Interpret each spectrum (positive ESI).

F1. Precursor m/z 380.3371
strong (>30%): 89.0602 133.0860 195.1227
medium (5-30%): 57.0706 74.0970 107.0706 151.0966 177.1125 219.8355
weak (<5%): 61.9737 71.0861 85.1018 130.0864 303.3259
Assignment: [M+NH4]+ of C20H42O5; probably 3,6,9,12-Tetraoxatetracosan-1-ol, CCCCCCCCCCCCOCCOCCOCCOCCO or a near isomer. Class: Organooxygen compounds. Estimated probability 0.79. tR 627 s.
Peak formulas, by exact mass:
  195.1227 = C8H19O5+
  151.0966 = C6H15O4+
  107.0706 = C4H11O3+
  71.0861 = C5H11+
  57.0706 = C4H9+
Structure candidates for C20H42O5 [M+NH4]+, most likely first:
  3,6,9,12-Tetraoxatetracosan-1-ol, CCCCCCCCCCCCOCCOCCOCCOCCO (0.79)
  2-[2-[2-[2-(5-methylundecoxy)ethoxy]ethoxy]ethoxy]ethanol, CCCCCCC(C)CCCCOCCOCCOCCOCCO (0.05)
  something else (0.16)

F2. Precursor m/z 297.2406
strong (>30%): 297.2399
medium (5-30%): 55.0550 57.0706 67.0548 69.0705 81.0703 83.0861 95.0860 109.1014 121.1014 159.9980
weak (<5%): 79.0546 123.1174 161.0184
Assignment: Best ion formula, uncertain: C16H34NaO3+. This ion alone may not settle the call. Estimated probability 0.62. tR 628 s.
Peak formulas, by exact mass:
  297.2399 = precursor
  123.1174 = C9H15+
  121.1014 = C9H13+
  109.1014 = C8H13+
  95.0860 = C7H11+
  83.0861 = C6H11+
  81.0703 = C6H9+
  79.0546 = C6H7+
  69.0705 = C5H9+
  67.0548 = C5H7+
  57.0706 = C4H9+
  55.0550 = C4H7+

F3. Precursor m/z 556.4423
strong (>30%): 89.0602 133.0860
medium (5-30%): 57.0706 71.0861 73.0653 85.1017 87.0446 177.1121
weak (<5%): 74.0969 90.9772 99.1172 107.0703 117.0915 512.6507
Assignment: [M+NH4]+ of C28H58O9; probably Octaethylene glycol monododecyl ether, CCCCCCCCCCCCOCCOCCOCCOCCOCCOCCOCCOCCO or a near isomer. Class: Organooxygen compounds. Estimated probability 0.74. tR 629 s.
Peak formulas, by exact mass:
  177.1121 = C8H17O4+
  133.0860 = C6H13O3+
  99.1172 = C7H15+
  89.0602 = C4H9O2+
  87.0446 = C4H7O2+
  85.1017 = C6H13+
  73.0653 = C4H9O+
  71.0861 = C5H11+
  57.0706 = C4H9+
Structure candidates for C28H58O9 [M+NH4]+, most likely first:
  Octaethylene glycol monododecyl ether, CCCCCCCCCCCCOCCOCCOCCOCCOCCOCCOCCOCCO (0.74)
  something else (0.26)

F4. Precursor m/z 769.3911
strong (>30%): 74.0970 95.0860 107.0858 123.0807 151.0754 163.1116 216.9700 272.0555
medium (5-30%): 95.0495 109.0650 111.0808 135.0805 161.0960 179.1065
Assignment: Tentatively CCCNCc1c2c(O)c3c(O)c(C)c4c(c3c1O)C(=O)C(C)(OC=CC(OC)C(C)C(OC(C)=O)C(C)C(O)C(C)C(O)C(C)C=CC=C(C)C(=O)N2)O4 or a related isomer (C41H56N2O12, [M+H]+). Estimated probability 0.52. tR 629 s.
Peak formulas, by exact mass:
  272.0555 = C14H10NO5+
  179.1065 = C11H15O2+
  163.1116 = C11H15O+
  161.0960 = C11H13O+
  151.0754 = C9H11O2+
  135.0805 = C9H11O+
  123.0807 = C8H11O+
  111.0808 = C7H11O+
  109.0650 = C7H9O+
  107.0858 = C8H11+
  95.0860 = C7H11+
  95.0495 = C6H7O+
  74.0970 = C4H12N+
Structure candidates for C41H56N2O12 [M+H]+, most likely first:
  CCN(CC)C(=O)COc1cc2c(O)c3c(O)c(C)c4c(c13)C(=O)C(C)(OC=CC(OC)C(C)C(O)C(C)C(O)C(C)C(O)C(C)C=CC=C(C)C(=O)N2)O4 (0.29)
  CCCNCc1c2c(O)c3c(O)c(C)c4c(c3c1O)C(=O)C(C)(OC=CC(OC)C(C)C(OC(C)=O)C(C)C(O)C(C)C(O)C(C)C=CC=C(C)C(=O)N2)O4 (0.07)
  something else (0.64)

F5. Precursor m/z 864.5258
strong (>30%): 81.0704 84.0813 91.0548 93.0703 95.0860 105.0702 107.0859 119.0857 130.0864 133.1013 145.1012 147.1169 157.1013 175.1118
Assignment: Best ion formula, uncertain: C50H74NO11+. Estimated probability 0.69. tR 629 s.
Peak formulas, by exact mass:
  175.1118 = C12H15O+
  157.1013 = C12H13+
  147.1169 = C11H15+
  145.1012 = C11H13+
  133.1013 = C10H13+
  130.0864 = C6H12NO2+
  119.0857 = C9H11+
  107.0859 = C8H11+
  105.0702 = C8H9+
  95.0860 = C7H11+
  93.0703 = C7H9+
  91.0548 = C7H7+
  84.0813 = C5H10N+
  81.0704 = C6H9+
Structure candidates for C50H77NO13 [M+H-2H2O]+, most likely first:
  COC1CC(CC(C)C2CC(=O)C(C)C=C(C)C(O)C(OC)C(=O)C(C)CC(C)C=CC=CC=C(C)C(O)CC3CCC(C)C(O)(O3)C(=O)C(=O)N3CCCCC3C(=O)O2)CCC1O (0.17)
  41-O-demethylrapamycin, COC1CC2CCC(C)C(O)(O2)C(=O)C(=O)N2CCCCC2C(=O)OC(C(C)CC2CCC(O)C(O)C2)CC(=O)C(C)C=C(C)C(O)C(OC)C(=O)C(C)CC(C)C=CC=CC=C1C (0.03)
  something else (0.80)

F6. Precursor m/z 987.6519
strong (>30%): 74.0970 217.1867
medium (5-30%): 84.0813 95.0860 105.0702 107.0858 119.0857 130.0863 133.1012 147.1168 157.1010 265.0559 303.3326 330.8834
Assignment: Likely formula C55H87NO13 ([M+NH4]+, ion C55H91N2O13+). Estimated probability 0.74. tR 630 s.
Peak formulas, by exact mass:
  265.0559 = C9H13O9+
  157.1010 = C12H13+
  147.1168 = C11H15+
  133.1012 = C10H13+
  130.0863 = C6H12NO2+
  119.0857 = C9H11+
  107.0858 = C8H11+
  105.0702 = C8H9+
  95.0860 = C7H11+
  84.0813 = C5H10N+
  74.0970 = C4H12N+
Structure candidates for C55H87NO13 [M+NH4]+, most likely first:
  CCCOC1CCC(CC(C)C2CC(=O)C(C)C=C(C)C(OC)C(OC)C(=O)C(C)CC(C)C=CC=CC=C(C)C(OC)CC3CCC(C)C(O)(O3)C(=O)C(=O)N3CCCCC3C(=O)O2)CC1OC (0.15)
  C=C1C(C)CC(C)C=CC=CC=C(C)C(OC)CC2CCC(C)C(O)(O2)C(=O)C(=O)N2CCCCC2C(=O)OC(C(C)CC2CCC(OCCOC)C(OC)C2)CC(=O)C(C)C=C(C)C(O)C1OC (0.12)
  CCOC1CCC(CC(C)C2CC(=O)C(C)C=C(C)C(OCC)C(OC)C(=O)C(C)CC(C)C=CC=CC=C(C)C(OC)CC3CCC(C)C(O)(O3)C(=O)C(=O)N3CCCCC3C(=O)O2)CC1OC (0.12)
  COC1CC2CCC(C)C(O)(O2)C(=O)C(=O)N2CCCCC2C(=O)OC(C(C)CC2CCC(COCCO)C(OC)C2)CC(=O)C(C)C=C(C)C(C)C(OC)C(=O)C(C)CC(C)C=CC=CC=C1C (0.09)
  COC1CC2CCC(C)C(C)(O2)C(=O)C(=O)N2CCCCC2C(=O)OC(C(C)CC2CCC(OCCO)C(OC)C2)CC(=O)C(C)C=C(C)C(OC)C(OC)C(=O)C(C)CC(C)C=CC=CC=C1C (0.08)
  something else (0.44)

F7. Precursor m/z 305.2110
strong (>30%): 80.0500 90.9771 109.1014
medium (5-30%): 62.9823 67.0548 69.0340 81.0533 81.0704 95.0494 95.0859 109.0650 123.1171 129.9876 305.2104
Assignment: Likely formula C19H28O3 ([M+H]+, ion C19H29O3+). tR 640 s.

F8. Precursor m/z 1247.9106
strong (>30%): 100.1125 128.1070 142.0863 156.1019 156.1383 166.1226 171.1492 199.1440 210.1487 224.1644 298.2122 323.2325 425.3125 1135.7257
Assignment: Likely formula C64H115N11O12 ([M+NH4]+, ion C64H119N12O12+). Class: Peptidomimetics. Estimated probability 0.98. tR 642 s.
Peak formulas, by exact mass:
  323.2325 = C18H31N2O3+
  298.2122 = C15H28N3O3+
  224.1644 = C13H22NO2+
  210.1487 = C12H20NO2+
  199.1440 = C10H19N2O2+
  171.1492 = C9H19N2O+
  166.1226 = C10H16NO+
  156.1383 = C9H18NO+
  156.1019 = C8H14NO2+
  142.0863 = C7H12NO2+
  128.1070 = C7H14NO+
  100.1125 = C6H14N+
Structure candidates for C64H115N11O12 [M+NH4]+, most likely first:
  CC=CCC(C)C(O)C1C(=O)NC(CC)C(=O)N(C)CC(=O)N(C)C(CC(C)C)C(=O)NC(C(C)C)C(=O)N(C)C(CC(C)C)C(=O)NC(C(C)C)C(=O)NC(C)C(=O)N(C)C(CC(C)C)C(=O)N(C)C(CC(C)C)C(=O)N(C)C(C(C)C)C(=O)N1C (0.19)
  CC=CCC(C)C(O)C1C(=O)NC(CCC)C(=O)N(C)CC(=O)N(C)C(CC(C)C)C(=O)NC(CC(C)C)C(=O)N(C)C(CC(C)C)C(=O)NC(C)C(=O)NC(C)C(=O)N(C)C(CC(C)C)C(=O)N(C)C(CC(C)C)C(=O)N(C)C(C(C)C)C(=O)N1C (0.03)
  something else (0.78)

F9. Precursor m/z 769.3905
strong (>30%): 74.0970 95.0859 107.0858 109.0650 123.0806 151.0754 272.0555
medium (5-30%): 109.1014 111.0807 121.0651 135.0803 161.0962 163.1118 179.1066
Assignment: Tentatively CCCNCc1c2c(O)c3c(O)c(C)c4c(c3c1O)C(=O)C(C)(OC=CC(OC)C(C)C(OC(C)=O)C(C)C(O)C(C)C(O)C(C)C=CC=C(C)C(=O)N2)O4 or a related isomer (C41H56N2O12, [M+H]+). Estimated probability 0.52. tR 644 s.
Peak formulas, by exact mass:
  272.0555 = C14H10NO5+
  179.1066 = C11H15O2+
  163.1118 = C11H15O+
  161.0962 = C11H13O+
  151.0754 = C9H11O2+
  135.0803 = C9H11O+
  123.0806 = C8H11O+
  121.0651 = C8H9O+
  111.0807 = C7H11O+
  109.1014 = C8H13+
  109.0650 = C7H9O+
  107.0858 = C8H11+
  95.0859 = C7H11+
  74.0970 = C4H12N+
Structure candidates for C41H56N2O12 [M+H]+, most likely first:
  CCN(CC)C(=O)COc1cc2c(O)c3c(O)c(C)c4c(c13)C(=O)C(C)(OC=CC(OC)C(C)C(O)C(C)C(O)C(C)C(O)C(C)C=CC=C(C)C(=O)N2)O4 (0.29)
  CCCNCc1c2c(O)c3c(O)c(C)c4c(c3c1O)C(=O)C(C)(OC=CC(OC)C(C)C(OC(C)=O)C(C)C(O)C(C)C(O)C(C)C=CC=C(C)C(=O)N2)O4 (0.07)
  something else (0.64)

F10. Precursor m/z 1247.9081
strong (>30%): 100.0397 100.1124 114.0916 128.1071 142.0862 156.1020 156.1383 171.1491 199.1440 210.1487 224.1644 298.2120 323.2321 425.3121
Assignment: Likely formula C64H115N11O12 ([M+NH4]+, ion C64H119N12O12+). Class: Peptidomimetics. Estimated probability 0.98. tR 648 s.
Peak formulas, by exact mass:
  323.2321 = C16H29N5O2+•
  298.2120 = C15H28N3O3+
  224.1644 = C13H22NO2+
  210.1487 = C12H20NO2+
  199.1440 = C10H19N2O2+
  171.1491 = C9H19N2O+
  156.1383 = C9H18NO+
  156.1020 = C8H14NO2+
  142.0862 = C7H12NO2+
  128.1071 = C7H14NO+
  114.0916 = C6H12NO+
  100.1124 = C6H14N+
  100.0397 = C4H6NO2+
Structure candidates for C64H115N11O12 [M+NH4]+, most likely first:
  CC=CCC(C)C(O)C1C(=O)NC(CC)C(=O)N(C)CC(=O)N(C)C(CC(C)C)C(=O)NC(C(C)C)C(=O)N(C)C(CC(C)C)C(=O)NC(C(C)C)C(=O)NC(C)C(=O)N(C)C(CC(C)C)C(=O)N(C)C(CC(C)C)C(=O)N(C)C(C(C)C)C(=O)N1C (0.19)
  CC=CCC(C)C(O)C1C(=O)NC(CCC)C(=O)N(C)CC(=O)N(C)C(CC(C)C)C(=O)NC(CC(C)C)C(=O)N(C)C(CC(C)C)C(=O)NC(C)C(=O)NC(C)C(=O)N(C)C(CC(C)C)C(=O)N(C)C(CC(C)C)C(=O)N(C)C(C(C)C)C(=O)N1C (0.03)
  something else (0.78)

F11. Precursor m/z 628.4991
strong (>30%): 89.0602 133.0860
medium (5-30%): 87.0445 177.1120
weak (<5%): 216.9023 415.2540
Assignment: Tentatively CCCCCCCCCCCCCCOCCOCCOCCOCCOCCOCCOCCOCCOCCO or a related isomer (C32H66O10, [M+NH4]+). Estimated probability 0.66. tR 649 s.
Peak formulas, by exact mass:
  177.1120 = C8H17O4+
  133.0860 = C6H13O3+
  89.0602 = C4H9O2+
  87.0445 = C4H7O2+
Structure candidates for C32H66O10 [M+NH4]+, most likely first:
  CCCCCCCCCCCCCCOCCOCCOCCOCCOCCOCCOCCOCCOCCO (0.66)
  something else (0.34)

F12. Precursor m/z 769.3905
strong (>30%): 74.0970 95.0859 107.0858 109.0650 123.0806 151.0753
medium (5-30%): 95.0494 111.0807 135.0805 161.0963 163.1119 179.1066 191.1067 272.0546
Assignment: Tentatively CCCNCc1c2c(O)c3c(O)c(C)c4c(c3c1O)C(=O)C(C)(OC=CC(OC)C(C)C(OC(C)=O)C(C)C(O)C(C)C(O)C(C)C=CC=C(C)C(=O)N2)O4 or a related isomer (C41H56N2O12, [M+H]+). Estimated probability 0.52. tR 649 s.
Peak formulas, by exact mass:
  191.1067 = C12H15O2+
  179.1066 = C11H15O2+
  163.1119 = C11H15O+
  161.0963 = C11H13O+
  151.0753 = C9H11O2+
  135.0805 = C9H11O+
  123.0806 = C8H11O+
  111.0807 = C7H11O+
  109.0650 = C7H9O+
  107.0858 = C8H11+
  95.0859 = C7H11+
  95.0494 = C6H7O+
  74.0970 = C4H12N+
Structure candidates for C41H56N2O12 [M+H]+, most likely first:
  CCN(CC)C(=O)COc1cc2c(O)c3c(O)c(C)c4c(c13)C(=O)C(C)(OC=CC(OC)C(C)C(O)C(C)C(O)C(C)C(O)C(C)C=CC=C(C)C(=O)N2)O4 (0.29)
  CCCNCc1c2c(O)c3c(O)c(C)c4c(c3c1O)C(=O)C(C)(OC=CC(OC)C(C)C(OC(C)=O)C(C)C(O)C(C)C(O)C(C)C=CC=C(C)C(=O)N2)O4 (0.07)
  something else (0.64)

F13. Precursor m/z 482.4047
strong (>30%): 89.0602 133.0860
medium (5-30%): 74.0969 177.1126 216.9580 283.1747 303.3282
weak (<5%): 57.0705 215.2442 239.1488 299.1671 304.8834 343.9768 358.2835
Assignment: Likely formula C25H52O7 ([M+NH4]+, ion C25H56NO7+). Class: Organooxygen compounds. Estimated probability 0.90. tR 650 s.
Peak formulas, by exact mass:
  283.1747 = C12H27O7+
  57.0705 = C4H9+
Structure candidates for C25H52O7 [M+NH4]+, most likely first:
  CCCCCCCCCCCCCOCCOCCOCCOCCOCCOCCO (0.21)
  CCCCCCCCCCCC(C)OCCOCCOCCOCCOCCOCCO (in silico) (0.12)
  CC(C)CCCCCCCCCCOCCOCCOCCOCCOCCOCCO (0.03)
  something else (0.64)

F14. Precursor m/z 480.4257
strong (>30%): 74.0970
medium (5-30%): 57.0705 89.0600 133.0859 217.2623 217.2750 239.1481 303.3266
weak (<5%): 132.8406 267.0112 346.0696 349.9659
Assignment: Best ion formula, uncertain: C26H58NO6+. Class: Organooxygen compounds. Estimated probability 0.87. tR 652 s.
Peak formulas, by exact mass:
  57.0705 = C4H9+

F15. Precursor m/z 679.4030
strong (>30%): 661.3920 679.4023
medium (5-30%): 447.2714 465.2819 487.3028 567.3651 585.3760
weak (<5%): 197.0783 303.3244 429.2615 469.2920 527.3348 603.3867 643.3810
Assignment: Tentatively Monensin B, COC(C(C)C(=O)O)C(C)C1OC2(CCC(C)(C3CCC(C)(C4OC(C5OC(O)(CO)C(C)CC5C)CC4C)O3)O2)CC(O)C1C or a related isomer (C35H60O11, [M+Na]+). Estimated probability 0.52. tR 654 s.
Peak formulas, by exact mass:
  679.4023 = precursor
  661.3920 = C35H58NaO10+
  603.3867 = C33H56NaO8+
  585.3760 = C33H54NaO7+
  487.3028 = C27H44NaO6+
  465.2819 = C24H42NaO7+
  447.2714 = C24H40NaO6+
  429.2615 = C24H38NaO5+
Structure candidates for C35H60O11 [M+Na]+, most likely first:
  Monensin B, COC(C(C)C(=O)O)C(C)C1OC2(CCC(C)(C3CCC(C)(C4OC(C5OC(O)(CO)C(C)CC5C)CC4C)O3)O2)CC(O)C1C (0.43)
  something else (0.57)

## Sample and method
Acquired on: Q Exactive HF
Preparation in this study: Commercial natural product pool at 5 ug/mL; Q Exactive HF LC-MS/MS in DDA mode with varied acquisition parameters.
This injection: material: commercial natural products pool; dose: 5 ug/mL; method: DDA, MS2 resolution 30K
Project: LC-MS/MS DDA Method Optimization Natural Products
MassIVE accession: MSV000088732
